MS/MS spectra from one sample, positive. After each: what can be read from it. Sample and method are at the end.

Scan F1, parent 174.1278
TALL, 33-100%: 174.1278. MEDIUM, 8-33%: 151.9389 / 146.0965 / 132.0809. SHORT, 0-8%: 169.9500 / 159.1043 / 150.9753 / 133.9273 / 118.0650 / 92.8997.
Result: [M+H]+ of C12H15N, probably 2,2,4-Trimethyl-1,2-dihydroquinoline, CC1=CC(C)(C)Nc2ccccc21. A better scan would help confirm this. Estimated probability 0.76. RT 157 s.
Ranked candidates for C12H15N [M+H]+: 76% 2,2,4-Trimethyl-1,2-dihydroquinoline, CC1=CC(C)(C)Nc2ccccc21 | 24% not listed
Fragment ions: m/z 118.0650 C8H8N+ (C4H8 lost) | m/z 132.0809 C9H10N+ (C3H6 lost) | m/z 146.0965 C10H12N+ (C2H4 lost) | m/z 159.1043 C11H13N+• | m/z 174.1278 precursor

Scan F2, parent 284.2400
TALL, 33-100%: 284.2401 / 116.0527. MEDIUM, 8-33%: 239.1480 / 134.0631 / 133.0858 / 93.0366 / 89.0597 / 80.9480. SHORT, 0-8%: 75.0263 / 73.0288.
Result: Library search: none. Formula: undetermined. RT 155 s.

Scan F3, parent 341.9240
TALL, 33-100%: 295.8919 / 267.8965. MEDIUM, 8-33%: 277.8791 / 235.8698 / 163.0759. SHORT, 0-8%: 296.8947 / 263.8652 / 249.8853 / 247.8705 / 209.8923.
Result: Likely inorganic or metal-containing ion. Estimated probability 0.80. RT 133 s.

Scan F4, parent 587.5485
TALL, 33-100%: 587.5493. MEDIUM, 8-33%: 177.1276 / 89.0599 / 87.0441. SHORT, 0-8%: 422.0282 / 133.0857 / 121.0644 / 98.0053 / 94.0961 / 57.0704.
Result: Tentatively N-[2-(hexadecanoylamino)ethyl]octadecanamide, CCCCCCCCCCCCCCCCCC(=O)NCCNC(=O)CCCCCCCCCCCCCCC or a related isomer (C36H72N2O2, [M+Na]+). This ion alone may not settle the call. Estimated probability 0.69. RT 156 s.
Fragment ions: m/z 57.0704 C4H9+ | m/z 87.0441 C4H7O2+ | m/z 121.0644 C8H9O+ | m/z 177.1276 C12H17O+ | m/z 587.5493 precursor

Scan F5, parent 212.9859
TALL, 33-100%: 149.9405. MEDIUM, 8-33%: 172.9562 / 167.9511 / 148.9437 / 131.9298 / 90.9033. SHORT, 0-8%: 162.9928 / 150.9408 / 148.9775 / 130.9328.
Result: Likely inorganic or metal-containing ion. Estimated probability 0.80. RT 148 s.

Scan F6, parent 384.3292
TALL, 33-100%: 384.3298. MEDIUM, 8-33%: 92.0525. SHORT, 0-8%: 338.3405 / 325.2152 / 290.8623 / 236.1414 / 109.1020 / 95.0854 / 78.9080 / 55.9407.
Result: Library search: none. Ranked ion formulas (unconfirmed): C23H46NOS+, score 0.12. RT 158 s.

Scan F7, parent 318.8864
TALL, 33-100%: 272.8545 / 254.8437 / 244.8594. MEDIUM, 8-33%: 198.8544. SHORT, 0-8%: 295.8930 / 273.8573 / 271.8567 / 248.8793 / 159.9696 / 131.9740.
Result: Likely inorganic or metal-containing ion. Estimated probability 0.80. RT 130 s.

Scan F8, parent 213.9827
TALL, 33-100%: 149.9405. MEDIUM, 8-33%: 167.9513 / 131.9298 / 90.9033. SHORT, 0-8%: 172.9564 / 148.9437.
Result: Likely inorganic or metal-containing ion. Estimated probability 0.80. RT 131 s.

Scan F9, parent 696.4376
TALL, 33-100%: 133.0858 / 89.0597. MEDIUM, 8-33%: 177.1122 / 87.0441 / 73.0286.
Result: [M+NH4]+ of C30H62O16, probably HO-PEG15-OH, OCCOCCOCCOCCOCCOCCOCCOCCOCCOCCOCCOCCOCCOCCOCCO. Class: Organooxygen compounds. Estimated probability 0.88. RT 344 s.
Ranked candidates for C30H62O16 [M+NH4]+: 88% HO-PEG15-OH, OCCOCCOCCOCCOCCOCCOCCOCCOCCOCCOCCOCCOCCOCCOCCO | 12% not listed
Fragment ions: m/z 73.0286 C3H5O2+ | m/z 87.0441 C4H7O2+ | m/z 89.0597 C4H9O2+ (*CCOCCO) | m/z 133.0858 C6H13O3+ (*CCOCCOCCO) | m/z 177.1122 C8H17O4+ (*CCOCCOCCOCCO)

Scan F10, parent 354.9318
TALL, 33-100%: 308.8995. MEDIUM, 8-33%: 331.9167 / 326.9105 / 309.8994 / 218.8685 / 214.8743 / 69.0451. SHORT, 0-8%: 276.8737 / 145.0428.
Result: Likely inorganic or metal-containing ion. Estimated probability 0.80. RT 143 s.

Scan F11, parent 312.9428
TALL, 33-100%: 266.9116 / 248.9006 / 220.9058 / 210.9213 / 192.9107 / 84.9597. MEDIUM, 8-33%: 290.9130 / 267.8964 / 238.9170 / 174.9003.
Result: Likely inorganic or metal-containing ion. Estimated probability 0.80. RT 142 s.

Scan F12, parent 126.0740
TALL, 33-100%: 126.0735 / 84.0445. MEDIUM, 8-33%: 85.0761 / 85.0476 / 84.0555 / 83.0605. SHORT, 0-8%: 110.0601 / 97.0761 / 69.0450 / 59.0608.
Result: Ion C6H9N2O+, likely [M+H]+ of C6H8N2O; structure open. What was isolated is the M+1 isotope of that ion. Estimated probability 0.77. RT 348 s.

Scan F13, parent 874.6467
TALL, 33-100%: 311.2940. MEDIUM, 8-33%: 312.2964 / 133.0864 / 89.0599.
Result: Ion C44H92NO15+, likely [M+NH4]+ of C44H88O15; structure open. Estimated probability 0.89. RT 176 s.
Ranked candidates for C44H88O15 [M+NH4]+: 22% CCCCCCCCCCCCCCCCCC(=O)OCCOCCOCCOCCOCCOCCOCCOCCOCCOCCOCCOCCOCCO (in silico) | 78% not listed
Fragment ions: m/z 89.0599 C4H9O2+ | m/z 133.0864 C6H13O3+ | m/z 311.2940 C20H39O2+

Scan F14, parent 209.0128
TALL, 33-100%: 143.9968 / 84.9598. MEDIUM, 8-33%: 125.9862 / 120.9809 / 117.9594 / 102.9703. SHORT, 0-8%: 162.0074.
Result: Likely inorganic or metal-containing ion. Estimated probability 0.80. RT 143 s.

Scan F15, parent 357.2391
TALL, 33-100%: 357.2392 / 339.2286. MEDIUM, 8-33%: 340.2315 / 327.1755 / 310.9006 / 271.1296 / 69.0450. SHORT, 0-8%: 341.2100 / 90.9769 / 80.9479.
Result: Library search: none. Ranked ion formulas (unconfirmed): C18H33N2O5+, score 0.48. Mass differences fit H2O to 339.2286. RT 148 s.

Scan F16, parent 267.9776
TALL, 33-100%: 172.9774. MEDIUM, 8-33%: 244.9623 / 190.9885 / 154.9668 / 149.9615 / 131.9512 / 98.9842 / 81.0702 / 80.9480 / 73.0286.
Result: Likely inorganic or metal-containing ion. Estimated probability 0.80. RT 154 s.

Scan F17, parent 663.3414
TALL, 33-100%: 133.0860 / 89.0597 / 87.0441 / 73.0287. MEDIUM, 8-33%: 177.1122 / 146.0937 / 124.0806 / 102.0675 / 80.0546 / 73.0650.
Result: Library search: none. Formula: undetermined. RT 128 s.

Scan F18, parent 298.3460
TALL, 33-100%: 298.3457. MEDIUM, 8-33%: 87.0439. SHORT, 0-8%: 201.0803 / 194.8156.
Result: Ion formula probably C20H44N+. RT 317 s.

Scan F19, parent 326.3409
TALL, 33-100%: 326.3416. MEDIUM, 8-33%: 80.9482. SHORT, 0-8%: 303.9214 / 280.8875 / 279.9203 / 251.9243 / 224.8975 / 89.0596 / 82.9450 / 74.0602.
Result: Ion formula probably C21H44NO+. The call may need more than this one scan. RT 152 s.

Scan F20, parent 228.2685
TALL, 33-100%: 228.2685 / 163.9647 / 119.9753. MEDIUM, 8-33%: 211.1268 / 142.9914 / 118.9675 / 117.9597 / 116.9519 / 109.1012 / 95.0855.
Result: Ion formula probably C15H34N+. Much of the strong signal is not assigned to this ion. RT 156 s.

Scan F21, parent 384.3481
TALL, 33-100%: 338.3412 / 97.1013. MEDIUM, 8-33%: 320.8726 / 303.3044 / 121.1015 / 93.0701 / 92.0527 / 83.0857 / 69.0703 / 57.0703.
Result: Ion C23H46NO3+, likely [M+H]+ of C23H45NO3; structure open. Estimated probability 0.74. RT 170 s.
Fragment ions: m/z 57.0703 C4H9+ | m/z 69.0703 C5H9+ | m/z 83.0857 C6H11+ | m/z 93.0701 C7H9+ | m/z 97.1013 C7H13+ | m/z 121.1015 C9H13+ | m/z 303.3044 C22H39+ (CH7NO3 lost) | m/z 338.3412 C22H44NO+ (CH2O2 lost)

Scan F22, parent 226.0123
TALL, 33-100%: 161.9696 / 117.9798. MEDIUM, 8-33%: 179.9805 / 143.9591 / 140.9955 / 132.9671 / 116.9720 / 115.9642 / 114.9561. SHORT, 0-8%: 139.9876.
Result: Likely inorganic or metal-containing ion. Estimated probability 0.80. RT 265 s.

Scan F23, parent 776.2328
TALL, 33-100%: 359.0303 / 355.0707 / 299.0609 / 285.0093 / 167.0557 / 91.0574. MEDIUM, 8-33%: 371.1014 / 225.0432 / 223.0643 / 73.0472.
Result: Likely siloxane background ion. Estimated probability 0.95. RT 176 s.

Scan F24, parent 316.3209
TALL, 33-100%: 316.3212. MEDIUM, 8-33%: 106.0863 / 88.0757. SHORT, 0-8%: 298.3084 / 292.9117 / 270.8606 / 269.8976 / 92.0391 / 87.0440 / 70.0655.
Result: Ion C19H42NO2+, likely [M+H]+ of C19H41NO2; structure open. Estimated probability 0.79. RT 146 s.
Ranked candidates: 17% 2-[2-hydroxyethyl(pentadecyl)amino]ethanol, CCCCCCCCCCCCCCCN(CCO)CCO as [M+H]+ | 15% FA 19:0, CCCCCCCCCCCCCCCCCCC(=O)O as [M+NH4]+ | 11% Methyl stearate, CCCCCCCCCCCCCCCCCC(=O)OC as [M+NH4]+ | 57% not listed
Fragment ions: m/z 70.0655 C4H8N+ | m/z 87.0440 C4H7O2+ | m/z 88.0757 C4H10NO+ | m/z 106.0863 C4H12NO2+ | m/z 316.3212 precursor

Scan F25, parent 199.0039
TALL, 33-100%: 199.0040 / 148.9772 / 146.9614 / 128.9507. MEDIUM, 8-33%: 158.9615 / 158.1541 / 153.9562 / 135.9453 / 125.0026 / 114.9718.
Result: Likely inorganic or metal-containing ion. Estimated probability 0.80. RT 143 s.

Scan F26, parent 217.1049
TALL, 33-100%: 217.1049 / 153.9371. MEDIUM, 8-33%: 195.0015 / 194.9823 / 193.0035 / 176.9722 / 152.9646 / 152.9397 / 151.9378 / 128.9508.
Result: Likely inorganic or metal-containing ion. Estimated probability 0.80. RT 141 s.

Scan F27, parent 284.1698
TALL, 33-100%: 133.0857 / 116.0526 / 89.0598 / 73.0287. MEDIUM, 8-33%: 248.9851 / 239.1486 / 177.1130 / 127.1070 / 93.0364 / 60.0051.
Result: Ion C11H26NO7+, likely [M+NH4]+ of C11H22O7; structure open. Class: Carboxylic acids and derivatives. Estimated probability 0.89. RT 173 s.
Ranked candidates for C11H22O7 [M+NH4]+: 21% O=COCCOCCOCCOCCOCCO (in silico) | 79% not listed
Fragment ions: m/z 73.0287 C3H5O2+ | m/z 89.0598 C4H9O2+ (C7H17NO5 lost) | m/z 133.0857 C6H13O3+ (C5H13NO4 lost) | m/z 177.1130 C8H17O4+ (C3H9NO3 lost) | m/z 239.1486 C10H23O6+ (CH3NO lost)

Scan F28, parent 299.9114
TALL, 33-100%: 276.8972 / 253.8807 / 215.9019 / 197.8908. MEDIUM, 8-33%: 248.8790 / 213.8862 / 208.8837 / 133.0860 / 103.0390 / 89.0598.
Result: Likely inorganic or metal-containing ion. Estimated probability 0.80. RT 117 s.

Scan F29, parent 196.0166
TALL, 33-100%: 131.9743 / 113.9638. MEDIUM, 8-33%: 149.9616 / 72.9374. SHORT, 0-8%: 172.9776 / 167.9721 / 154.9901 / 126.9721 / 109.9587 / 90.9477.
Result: Likely inorganic or metal-containing ion. Estimated probability 0.80. RT 135 s.

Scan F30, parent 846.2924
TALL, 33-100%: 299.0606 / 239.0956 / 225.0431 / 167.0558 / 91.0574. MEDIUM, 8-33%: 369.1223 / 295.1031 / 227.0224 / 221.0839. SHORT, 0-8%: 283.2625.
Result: Likely siloxane background ion. Estimated probability 0.95. RT 161 s.

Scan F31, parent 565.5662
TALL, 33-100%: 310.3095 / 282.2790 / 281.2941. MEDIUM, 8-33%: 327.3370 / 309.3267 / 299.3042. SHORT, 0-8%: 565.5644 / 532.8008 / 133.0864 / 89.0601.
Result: Tentatively N-[2-(hexadecanoylamino)ethyl]octadecanamide, CCCCCCCCCCCCCCCCCC(=O)NCCNC(=O)CCCCCCCCCCCCCCC or a related isomer (C36H72N2O2, [M+H]+). Class: Fatty Acyls. Estimated probability 0.52. RT 153 s.
Ranked candidates for C36H72N2O2 [M+H]+: 43% N-[2-(hexadecanoylamino)ethyl]octadecanamide, CCCCCCCCCCCCCCCCCC(=O)NCCNC(=O)CCCCCCCCCCCCCCC | 57% not listed
Fragment ions: m/z 281.2941 C18H37N2+ | m/z 282.2790 C18H36NO+ | m/z 299.3042 C18H39N2O+ | m/z 309.3267 C20H41N2+ | m/z 310.3095 C20H40NO+ | m/z 327.3370 C20H43N2O+ | m/z 565.5644 precursor

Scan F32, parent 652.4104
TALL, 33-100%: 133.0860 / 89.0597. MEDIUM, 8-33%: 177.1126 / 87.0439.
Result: [M+NH4]+ of C28H58O15; probably HO-PEG14-OH, OCCOCCOCCOCCOCCOCCOCCOCCOCCOCCOCCOCCOCCOCCO or a near isomer. Class: Organooxygen compounds. Estimated probability 0.82. RT 343 s.
Ranked candidates for C28H58O15 [M+NH4]+: 43% HO-PEG14-OH, OCCOCCOCCOCCOCCOCCOCCOCCOCCOCCOCCOCCOCCOCCO | 57% not listed
Fragment ions: m/z 87.0439 C4H7O2+ | m/z 89.0597 C4H9O2+ | m/z 133.0860 C6H13O3+ | m/z 177.1126 C8H17O4+

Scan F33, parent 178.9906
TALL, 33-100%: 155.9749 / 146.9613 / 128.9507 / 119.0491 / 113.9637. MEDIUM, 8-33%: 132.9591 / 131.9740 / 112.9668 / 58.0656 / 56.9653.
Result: Likely inorganic or metal-containing ion. Estimated probability 0.80. RT 148 s.

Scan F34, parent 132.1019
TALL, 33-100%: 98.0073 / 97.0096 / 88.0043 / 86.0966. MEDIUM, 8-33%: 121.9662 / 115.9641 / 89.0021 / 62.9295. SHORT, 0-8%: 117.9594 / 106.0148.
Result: Ion formula probably C6H14NO2+. This ion alone may not settle the call. Much of the strong signal is not assigned to this ion. RT 161 s.

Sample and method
Instrument: Q Exactive
Study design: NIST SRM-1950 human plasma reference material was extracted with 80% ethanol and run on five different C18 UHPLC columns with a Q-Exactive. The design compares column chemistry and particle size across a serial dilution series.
Method: Kinetex 1.7 um C18
Run type: blank
Project: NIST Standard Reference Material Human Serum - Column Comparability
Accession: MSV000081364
